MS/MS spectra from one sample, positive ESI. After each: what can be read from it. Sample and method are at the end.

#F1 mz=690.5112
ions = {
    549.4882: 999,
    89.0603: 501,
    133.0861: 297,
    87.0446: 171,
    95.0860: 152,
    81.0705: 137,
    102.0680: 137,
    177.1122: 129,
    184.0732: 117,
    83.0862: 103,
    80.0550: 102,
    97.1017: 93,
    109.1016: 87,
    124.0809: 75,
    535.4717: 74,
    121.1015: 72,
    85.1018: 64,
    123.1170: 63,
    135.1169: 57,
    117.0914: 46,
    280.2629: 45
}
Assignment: Low-mass fragments fit 135.1169 C10H15+, 123.1170 C9H15+, 121.1015 C9H13+, 109.1016 C8H13+, 97.1017 C7H13+, 95.0860 C7H11+, 89.0603 C4H9O2+, 87.0446 C4H7O2+, 85.1018 C6H13+, 83.0862 C6H11+, 81.0705 C6H9+. Commonly read as 89.0603 (polyethylene glycol unit), though other structures fit. No confident formula. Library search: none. tR 8.1 min.

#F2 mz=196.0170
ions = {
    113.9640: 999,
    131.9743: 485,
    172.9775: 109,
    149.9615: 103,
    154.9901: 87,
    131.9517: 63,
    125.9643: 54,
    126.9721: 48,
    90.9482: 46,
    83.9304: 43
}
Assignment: Reads as inorganic or metal-containing ion. tR 8.1 min.

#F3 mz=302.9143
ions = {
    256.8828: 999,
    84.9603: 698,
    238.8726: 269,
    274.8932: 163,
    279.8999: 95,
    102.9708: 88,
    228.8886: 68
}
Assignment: Reads as inorganic or metal-containing ion. tR 8.1 min.

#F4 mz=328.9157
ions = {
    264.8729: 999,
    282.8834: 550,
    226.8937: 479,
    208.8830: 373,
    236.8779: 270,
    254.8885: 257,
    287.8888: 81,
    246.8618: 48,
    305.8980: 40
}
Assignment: Reads as inorganic or metal-containing ion. tR 8.1 min.

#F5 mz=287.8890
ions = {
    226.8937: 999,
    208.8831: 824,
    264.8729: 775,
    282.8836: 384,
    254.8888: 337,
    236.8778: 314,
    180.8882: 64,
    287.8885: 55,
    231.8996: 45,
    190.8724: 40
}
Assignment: Reads as inorganic or metal-containing ion. tR 8.2 min.

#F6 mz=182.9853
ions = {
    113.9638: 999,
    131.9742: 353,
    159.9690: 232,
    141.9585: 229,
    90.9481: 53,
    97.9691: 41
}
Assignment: Reads as inorganic or metal-containing ion. tR 8.2 min.

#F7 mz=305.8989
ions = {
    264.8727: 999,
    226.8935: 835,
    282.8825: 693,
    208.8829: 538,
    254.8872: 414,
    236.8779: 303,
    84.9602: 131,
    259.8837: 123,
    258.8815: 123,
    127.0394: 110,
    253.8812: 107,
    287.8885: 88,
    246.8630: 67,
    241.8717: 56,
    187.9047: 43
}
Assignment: Reads as inorganic or metal-containing ion. tR 8.2 min.

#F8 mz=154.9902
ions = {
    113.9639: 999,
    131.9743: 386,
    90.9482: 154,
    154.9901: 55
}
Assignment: Reads as inorganic or metal-containing ion. tR 8.2 min.

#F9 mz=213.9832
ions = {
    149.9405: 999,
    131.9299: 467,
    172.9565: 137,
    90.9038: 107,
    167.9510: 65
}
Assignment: Reads as inorganic or metal-containing ion. tR 8.2 min.

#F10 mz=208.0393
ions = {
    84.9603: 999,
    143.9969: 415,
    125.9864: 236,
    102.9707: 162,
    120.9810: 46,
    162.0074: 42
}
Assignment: Likely calcium adduct ion: CaC7H10N3O2+. tR 8.2 min.

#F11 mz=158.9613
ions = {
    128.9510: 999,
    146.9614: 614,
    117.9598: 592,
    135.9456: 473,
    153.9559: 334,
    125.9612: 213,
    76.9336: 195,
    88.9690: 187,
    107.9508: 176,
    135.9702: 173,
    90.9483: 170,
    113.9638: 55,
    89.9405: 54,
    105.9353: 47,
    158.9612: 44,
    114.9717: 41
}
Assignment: Reads as inorganic or metal-containing ion. tR 8.2 min.

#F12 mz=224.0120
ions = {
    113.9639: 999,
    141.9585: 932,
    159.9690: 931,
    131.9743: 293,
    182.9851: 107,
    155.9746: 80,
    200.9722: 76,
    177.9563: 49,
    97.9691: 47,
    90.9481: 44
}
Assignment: Reads as inorganic or metal-containing ion. tR 8.2 min.

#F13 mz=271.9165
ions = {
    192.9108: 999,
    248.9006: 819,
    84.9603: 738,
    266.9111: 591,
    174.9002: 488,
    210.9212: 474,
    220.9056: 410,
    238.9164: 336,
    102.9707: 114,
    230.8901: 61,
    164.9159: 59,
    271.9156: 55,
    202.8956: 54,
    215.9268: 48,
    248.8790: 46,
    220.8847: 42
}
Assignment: Reads as inorganic or metal-containing ion. tR 8.2 min.

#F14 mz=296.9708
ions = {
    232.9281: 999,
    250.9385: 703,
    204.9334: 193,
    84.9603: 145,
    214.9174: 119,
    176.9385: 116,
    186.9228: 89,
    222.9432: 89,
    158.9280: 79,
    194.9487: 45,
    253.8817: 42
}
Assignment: Reads as inorganic or metal-containing ion. tR 8.3 min.

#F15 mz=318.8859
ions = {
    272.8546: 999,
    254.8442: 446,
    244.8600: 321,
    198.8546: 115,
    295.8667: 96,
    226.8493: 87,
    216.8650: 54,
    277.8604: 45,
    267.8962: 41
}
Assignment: Reads as inorganic or metal-containing ion. tR 8.3 min.
